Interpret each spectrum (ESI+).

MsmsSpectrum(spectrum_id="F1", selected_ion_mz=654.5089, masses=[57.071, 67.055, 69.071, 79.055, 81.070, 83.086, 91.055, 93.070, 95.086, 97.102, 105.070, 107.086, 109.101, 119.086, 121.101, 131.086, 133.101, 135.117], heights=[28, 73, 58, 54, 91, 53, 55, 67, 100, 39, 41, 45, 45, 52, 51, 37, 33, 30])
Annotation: Best ion formula, uncertain: C41H68NO5+. It comes off at 23.1 min.
Peaks: 57.071 = C4H9+; 67.055 = C5H7+; 69.071 = C5H9+; 79.055 = C6H7+; 81.070 = C6H9+; 83.086 = C6H11+; 91.055 = C7H7+; 93.070 = C7H9+; 95.086 = C7H11+; 97.102 = C7H13+; 105.070 = C8H9+; 107.086 = C8H11+; 109.101 = C8H13+; 119.086 = C9H11+; 121.101 = C9H13+; 131.086 = C10H11+; 133.101 = C10H13+; 135.117 = C10H15+

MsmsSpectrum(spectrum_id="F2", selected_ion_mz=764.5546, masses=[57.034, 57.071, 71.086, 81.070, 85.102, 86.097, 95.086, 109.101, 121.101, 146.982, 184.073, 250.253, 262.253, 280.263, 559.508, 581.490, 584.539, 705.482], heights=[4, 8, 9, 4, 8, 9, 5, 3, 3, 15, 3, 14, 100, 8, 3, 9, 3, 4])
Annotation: Low-mass fragments fit 86.097 C5H12N+, 85.102 C6H13+, 71.086 C5H11+. It comes off at 23.0 min.

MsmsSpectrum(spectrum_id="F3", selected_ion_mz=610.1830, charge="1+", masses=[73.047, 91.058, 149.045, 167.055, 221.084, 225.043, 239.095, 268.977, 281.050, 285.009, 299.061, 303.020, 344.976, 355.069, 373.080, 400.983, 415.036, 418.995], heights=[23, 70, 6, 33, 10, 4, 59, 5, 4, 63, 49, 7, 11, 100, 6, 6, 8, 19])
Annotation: Reads as siloxane background ion. Confidence 0.95. It comes off at 22.8 min.

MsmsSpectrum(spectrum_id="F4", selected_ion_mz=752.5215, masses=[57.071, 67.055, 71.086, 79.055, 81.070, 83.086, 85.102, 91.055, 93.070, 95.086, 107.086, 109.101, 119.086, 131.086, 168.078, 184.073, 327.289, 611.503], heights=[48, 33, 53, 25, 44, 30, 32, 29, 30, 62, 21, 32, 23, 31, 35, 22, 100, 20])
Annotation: Best ion formula, uncertain: C42H75NO8P+. Confidence 0.89. It comes off at 22.9 min.
Peaks: 57.071 = C4H9+; 67.055 = C5H7+; 71.086 = C5H11+; 79.055 = C6H7+; 81.070 = C6H9+; 83.086 = C6H11+; 85.102 = C6H13+; 91.055 = C7H7+; 93.070 = C7H9+; 95.086 = C7H11+; 107.086 = C8H11+; 109.101 = C8H13+; 119.086 = C9H11+; 131.086 = C10H11+; 168.078 = C5H15NO3P+; 184.073 = C5H15NO4P+

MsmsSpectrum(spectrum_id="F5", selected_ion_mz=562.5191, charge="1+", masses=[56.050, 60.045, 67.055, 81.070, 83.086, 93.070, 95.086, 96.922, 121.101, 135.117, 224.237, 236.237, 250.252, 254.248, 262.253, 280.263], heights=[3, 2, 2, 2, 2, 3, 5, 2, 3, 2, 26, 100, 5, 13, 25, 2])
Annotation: A weak lead: Cer 36:2;O3, C36H69NO4, [M+H-H2O]+. Confidence 0.61. It comes off at 22.9 min.
Peaks: 95.086 = C7H11+; 224.237 = C15H30N+; 236.237 = C16H30N+

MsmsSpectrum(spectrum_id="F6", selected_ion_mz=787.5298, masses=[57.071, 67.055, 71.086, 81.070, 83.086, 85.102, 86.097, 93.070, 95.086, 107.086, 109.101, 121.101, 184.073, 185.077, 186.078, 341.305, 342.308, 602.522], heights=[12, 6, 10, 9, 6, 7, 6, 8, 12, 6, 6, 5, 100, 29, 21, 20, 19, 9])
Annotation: Low-mass fragments fit 121.101 C9H13+, 109.101 C8H13+, 107.086 C8H11+, 95.086 C7H11+, 93.070 C7H9+, 86.097 C5H12N+, 85.102 C6H13+, 83.086 C6H11+, 81.070 C6H9+, 71.086 C5H11+. It comes off at 22.6 min.

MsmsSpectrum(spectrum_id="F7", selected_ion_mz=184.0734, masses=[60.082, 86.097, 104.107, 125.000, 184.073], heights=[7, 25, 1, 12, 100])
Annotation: Ion formula C5H15NO4P+; adduct and structure open. Confidence 1.00. It comes off at 22.7 min.
Peaks: 60.082 = C3H10N+ (C2H5O4P lost); 86.097 = C5H12N+ (H3PO4 lost); 125.000 = C2H6O4P+ (C3H9N lost); 184.073 = C5H15NO4P+ precursor
Candidates for C5H14NO4P [M]+, with the chance of each: 0.49 Phosphocholine, C[N+](C)(C)CCOP(=O)([O-])O; 0.51 none of these

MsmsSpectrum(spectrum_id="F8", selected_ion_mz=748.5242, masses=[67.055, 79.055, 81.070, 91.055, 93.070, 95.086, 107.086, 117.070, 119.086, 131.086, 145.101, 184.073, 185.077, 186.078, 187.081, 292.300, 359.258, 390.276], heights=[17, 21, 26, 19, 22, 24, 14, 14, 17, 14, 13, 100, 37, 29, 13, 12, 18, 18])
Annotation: Best ion formula, uncertain: C43H75NO7P+. Likely class: Glycerophospholipids. Confidence 0.77. It comes off at 23.0 min.
Peaks: 67.055 = C5H7+; 79.055 = C6H7+; 81.070 = C6H9+; 91.055 = C7H7+; 93.070 = C7H9+; 95.086 = C7H11+; 107.086 = C8H11+; 117.070 = C9H9+; 119.086 = C9H11+; 131.086 = C10H11+; 145.101 = C11H13+; 184.073 = C5H15NO4P+; 359.258 = C23H35O3+; 390.276 = C24H38O4+•

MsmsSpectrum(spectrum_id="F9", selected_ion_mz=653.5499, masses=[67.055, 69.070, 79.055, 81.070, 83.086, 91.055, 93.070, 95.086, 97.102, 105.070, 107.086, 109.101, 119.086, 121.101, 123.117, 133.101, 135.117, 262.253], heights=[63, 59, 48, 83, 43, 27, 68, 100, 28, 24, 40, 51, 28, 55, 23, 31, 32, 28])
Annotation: C43H73O4+; most likely C43H74O5 as [M+H-H2O]+. No structure assigned. Likely class: Glycerolipids. Confidence 0.86. It comes off at 22.8 min.
Peaks: 67.055 = C5H7+; 69.070 = C5H9+; 79.055 = C6H7+; 81.070 = C6H9+; 83.086 = C6H11+; 91.055 = C7H7+; 93.070 = C7H9+; 95.086 = C7H11+; 97.102 = C7H13+; 105.070 = C8H9+; 107.086 = C8H11+; 109.101 = C8H13+; 119.086 = C9H11+; 121.101 = C9H13+; 123.117 = C9H15+; 133.101 = C10H13+; 135.117 = C10H15+

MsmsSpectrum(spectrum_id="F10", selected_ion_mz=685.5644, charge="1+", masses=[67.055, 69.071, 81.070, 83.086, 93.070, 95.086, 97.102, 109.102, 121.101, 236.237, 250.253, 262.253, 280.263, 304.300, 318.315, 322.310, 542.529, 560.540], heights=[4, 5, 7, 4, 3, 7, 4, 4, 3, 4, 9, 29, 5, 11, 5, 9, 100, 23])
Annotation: Low-mass fragments fit 95.086 C7H11+, 81.070 C6H9+. It comes off at 22.6 min.

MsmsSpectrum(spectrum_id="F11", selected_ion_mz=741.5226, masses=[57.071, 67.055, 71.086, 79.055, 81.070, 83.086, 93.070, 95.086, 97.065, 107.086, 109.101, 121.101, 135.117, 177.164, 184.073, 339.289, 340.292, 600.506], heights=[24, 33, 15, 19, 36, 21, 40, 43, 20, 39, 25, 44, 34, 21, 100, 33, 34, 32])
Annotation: Best ion formula, uncertain: C41H75NO8P+. What was isolated is the M+1 isotope of that ion. Confidence 0.78. It comes off at 23.0 min.

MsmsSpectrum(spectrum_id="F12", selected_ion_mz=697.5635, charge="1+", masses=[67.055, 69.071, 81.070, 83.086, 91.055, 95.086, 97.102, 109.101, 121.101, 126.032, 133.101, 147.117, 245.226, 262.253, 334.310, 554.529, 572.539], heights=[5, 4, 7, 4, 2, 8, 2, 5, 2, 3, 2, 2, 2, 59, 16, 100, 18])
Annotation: Best ion formula, uncertain: C40H78N2O5P+. Another ion of the same compound would help confirm this. It comes off at 22.8 min.

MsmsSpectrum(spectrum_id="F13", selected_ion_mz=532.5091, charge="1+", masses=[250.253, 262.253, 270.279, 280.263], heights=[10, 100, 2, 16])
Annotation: Ion formula C35H66NO2+; adduct and structure open. It comes off at 22.6 min.

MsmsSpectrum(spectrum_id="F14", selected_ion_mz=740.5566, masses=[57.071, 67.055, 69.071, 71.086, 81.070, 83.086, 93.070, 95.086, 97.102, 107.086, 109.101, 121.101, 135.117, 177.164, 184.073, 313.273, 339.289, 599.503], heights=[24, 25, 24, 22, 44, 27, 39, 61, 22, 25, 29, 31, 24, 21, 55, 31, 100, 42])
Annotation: Best ion formula, uncertain: C42H79NO7P+. This scan alone may not settle the call. Confidence 0.81. It comes off at 22.9 min.
Peaks: 57.071 = C4H9+; 67.055 = C5H7+; 69.071 = C5H9+; 71.086 = C5H11+; 81.070 = C6H9+; 83.086 = C6H11+; 93.070 = C7H9+; 95.086 = C7H11+; 97.102 = C7H13+; 107.086 = C8H11+; 109.101 = C8H13+; 121.101 = C9H13+; 135.117 = C10H15+; 177.164 = C13H21+; 184.073 = C5H15NO4P+

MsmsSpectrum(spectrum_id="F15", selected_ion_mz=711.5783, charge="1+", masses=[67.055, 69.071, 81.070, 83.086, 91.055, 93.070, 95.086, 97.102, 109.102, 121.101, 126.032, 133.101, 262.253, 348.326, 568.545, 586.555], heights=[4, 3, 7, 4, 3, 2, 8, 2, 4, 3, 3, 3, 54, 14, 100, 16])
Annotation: Low-mass fragments fit 95.086 C7H11+, 81.070 C6H9+. It comes off at 23.1 min.

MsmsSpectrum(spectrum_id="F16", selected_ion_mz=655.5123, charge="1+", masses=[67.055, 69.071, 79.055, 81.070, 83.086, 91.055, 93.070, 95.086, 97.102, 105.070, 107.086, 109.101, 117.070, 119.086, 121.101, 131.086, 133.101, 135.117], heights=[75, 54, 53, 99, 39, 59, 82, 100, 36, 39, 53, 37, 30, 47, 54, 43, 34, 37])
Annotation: Ranked ion formulas (unconfirmed): C38H71O8+ (96% of fragment height). Low-mass fragments fit 135.117 C10H15+, 133.101 C10H13+, 131.086 C10H11+, 121.101 C9H13+, 119.086 C9H11+, 117.070 C9H9+, 109.101 C8H13+, 107.086 C8H11+, 105.070 C8H9+, 97.102 C7H13+, 95.086 C7H11+, 93.070 C7H9+, 91.055 C7H7+, 83.086 C6H11+, 81.070 C6H9+, 79.055 C6H7+, 69.071 C5H9+, 67.055 C5H7+. Commonly read as 91.055 (benzyl or tropylium), though other structures fit. It comes off at 23.1 min.

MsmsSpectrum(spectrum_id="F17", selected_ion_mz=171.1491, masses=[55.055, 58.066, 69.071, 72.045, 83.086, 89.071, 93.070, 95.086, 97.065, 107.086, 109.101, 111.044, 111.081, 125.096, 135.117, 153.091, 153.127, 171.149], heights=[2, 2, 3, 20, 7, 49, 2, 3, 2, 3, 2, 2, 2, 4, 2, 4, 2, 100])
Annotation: [M+H]+ of C9H18N2O; a weak lead is 3-Cyclohexyl-1,1-dimethylurea, CN(C)C(=O)NC1CCCCC1 or something close to it. Confidence 0.55. It comes off at 22.6 min.
Peaks: 55.055 = C4H7+ (C5H12N2O lost); 69.071 = C5H9+ (C4H10N2O lost); 72.045 = C3H6NO+ (C6H13N lost); 83.086 = C6H11+ (C3H8N2O lost); 89.071 = C3H9N2O+ (C6H10 lost); 95.086 = C7H11+ (C2H8N2O lost); 107.086 = C8H11+ (CH8N2O lost); 125.096 = C8H13O+ (CH6N2 lost); 171.149 = C9H19N2O+ precursor
Candidates for C9H18N2O [M+H]+, with the chance of each: 0.32 3-Cyclohexyl-1,1-dimethylurea, CN(C)C(=O)NC1CCCCC1; 0.68 none of these

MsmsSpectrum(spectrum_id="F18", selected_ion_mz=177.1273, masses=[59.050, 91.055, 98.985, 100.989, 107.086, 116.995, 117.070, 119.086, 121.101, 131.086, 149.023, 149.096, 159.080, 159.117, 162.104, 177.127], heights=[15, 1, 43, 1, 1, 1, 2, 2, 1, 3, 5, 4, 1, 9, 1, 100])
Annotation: Ion formula C12H17O+; adduct and structure open. It comes off at 22.6 min.

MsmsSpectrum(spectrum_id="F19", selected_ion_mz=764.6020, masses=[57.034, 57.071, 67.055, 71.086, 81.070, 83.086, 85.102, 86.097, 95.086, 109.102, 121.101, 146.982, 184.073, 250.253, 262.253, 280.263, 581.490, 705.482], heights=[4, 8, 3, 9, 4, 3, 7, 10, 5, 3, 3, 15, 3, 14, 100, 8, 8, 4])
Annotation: Low-mass fragments fit 86.097 C5H12N+, 85.102 C6H13+, 71.086 C5H11+. It comes off at 23.0 min.

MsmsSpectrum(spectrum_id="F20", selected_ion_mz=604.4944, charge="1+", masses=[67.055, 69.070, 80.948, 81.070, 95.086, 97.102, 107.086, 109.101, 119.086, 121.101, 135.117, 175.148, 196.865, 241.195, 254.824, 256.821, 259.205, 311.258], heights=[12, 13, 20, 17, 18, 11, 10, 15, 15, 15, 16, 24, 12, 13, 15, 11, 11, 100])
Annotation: Ion formula C37H66NO5+; adduct and structure open. Likely class: Glycerolipids. Confidence 1.00. It comes off at 22.6 min.
Peaks: 67.055 = C5H7+; 69.070 = C5H9+; 81.070 = C6H9+; 95.086 = C7H11+; 97.102 = C7H13+; 107.086 = C8H11+; 109.101 = C8H13+; 119.086 = C9H11+; 121.101 = C9H13+; 135.117 = C10H15+; 175.148 = C13H19+; 241.195 = C18H25+

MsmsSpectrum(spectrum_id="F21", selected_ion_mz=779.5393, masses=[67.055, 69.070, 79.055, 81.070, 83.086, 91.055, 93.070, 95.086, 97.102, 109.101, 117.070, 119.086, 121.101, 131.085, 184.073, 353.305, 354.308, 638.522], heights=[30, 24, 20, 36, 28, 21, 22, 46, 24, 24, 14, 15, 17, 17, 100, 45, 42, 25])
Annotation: Best ion formula, uncertain: C44H77NO8P+. What was isolated is the M+1 isotope of that ion. Confidence 0.80. It comes off at 22.9 min.

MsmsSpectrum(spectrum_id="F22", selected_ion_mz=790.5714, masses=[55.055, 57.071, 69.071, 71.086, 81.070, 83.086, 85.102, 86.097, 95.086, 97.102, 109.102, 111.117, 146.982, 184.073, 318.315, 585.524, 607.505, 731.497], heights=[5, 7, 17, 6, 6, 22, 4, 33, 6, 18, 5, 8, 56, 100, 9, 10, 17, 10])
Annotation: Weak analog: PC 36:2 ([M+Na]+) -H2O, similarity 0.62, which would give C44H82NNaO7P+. Low-mass fragments fit 111.117 C8H15+, 97.102 C7H13+, 95.086 C7H11+, 86.097 C5H12N+, 83.086 C6H11+, 81.070 C6H9+, 71.086 C5H11+, 69.071 C5H9+. It comes off at 22.7 min.

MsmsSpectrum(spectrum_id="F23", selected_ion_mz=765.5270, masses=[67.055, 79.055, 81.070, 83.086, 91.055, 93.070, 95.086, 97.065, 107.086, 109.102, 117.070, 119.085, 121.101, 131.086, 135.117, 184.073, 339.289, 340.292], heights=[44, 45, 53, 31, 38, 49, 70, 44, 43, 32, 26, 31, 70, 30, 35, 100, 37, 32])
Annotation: Low-mass fragments fit 135.117 C10H15+, 131.086 C10H11+, 121.101 C9H13+, 119.085 C9H11+, 117.070 C9H9+, 109.102 C8H13+, 107.086 C8H11+, 97.065 C6H9O+, 95.086 C7H11+, 93.070 C7H9+, 91.055 C7H7+, 83.086 C6H11+, 81.070 C6H9+, 79.055 C6H7+. Commonly read as 91.055 (benzyl or tropylium), though other structures fit. It comes off at 22.7 min.

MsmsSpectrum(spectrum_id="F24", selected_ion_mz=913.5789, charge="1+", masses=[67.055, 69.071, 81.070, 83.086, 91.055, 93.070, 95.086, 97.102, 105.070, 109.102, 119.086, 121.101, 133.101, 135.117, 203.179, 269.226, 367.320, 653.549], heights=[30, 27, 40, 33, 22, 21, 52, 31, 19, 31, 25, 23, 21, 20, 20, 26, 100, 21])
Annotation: Ion formula C49H86O13P+; adduct and structure open. Another ion of the same compound would help confirm this. Confidence 0.97. It comes off at 23.0 min.
Peaks: 67.055 = C5H7+; 69.071 = C5H9+; 81.070 = C6H9+; 83.086 = C6H11+; 91.055 = C7H7+; 93.070 = C7H9+; 95.086 = C7H11+; 97.102 = C7H13+; 105.070 = C8H9+; 109.102 = C8H13+; 119.086 = C9H11+; 121.101 = C9H13+; 133.101 = C10H13+; 135.117 = C10H15+; 203.179 = C15H23+; 653.549 = C36H78O7P+

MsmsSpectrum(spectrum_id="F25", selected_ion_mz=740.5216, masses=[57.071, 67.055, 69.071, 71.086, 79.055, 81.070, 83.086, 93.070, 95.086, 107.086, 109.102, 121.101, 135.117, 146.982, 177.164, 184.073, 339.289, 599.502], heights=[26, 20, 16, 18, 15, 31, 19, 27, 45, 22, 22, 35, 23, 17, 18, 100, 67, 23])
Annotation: Best ion formula, uncertain: C41H75NO8P+. Confidence 0.78. It comes off at 23.0 min.
Peaks: 57.071 = C4H9+; 67.055 = C5H7+; 69.071 = C5H9+; 71.086 = C5H11+; 79.055 = C6H7+; 81.070 = C6H9+; 83.086 = C6H11+; 93.070 = C7H9+; 95.086 = C7H11+; 107.086 = C8H11+; 109.102 = C8H13+; 121.101 = C9H13+; 135.117 = C10H15+; 177.164 = C13H21+; 184.073 = C5H15NO4P+

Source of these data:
Species named by the depositors: Bathymodiolus antarcticus|1684310
MS platform: Q Exactive
Preparation in this study: Gill filament tissue extracts analysed by UPLC-MS/MS on a Q Exactive.
Study design: Spatial metabolomics of deep-sea mussel gill tissue hosting intracellular symbiotic bacteria. The UPLC-MS/MS assay profiles gill filament extracts from several Bathymodiolus and related mussel species, alongside blanks.
Material: gill filament
Dataset: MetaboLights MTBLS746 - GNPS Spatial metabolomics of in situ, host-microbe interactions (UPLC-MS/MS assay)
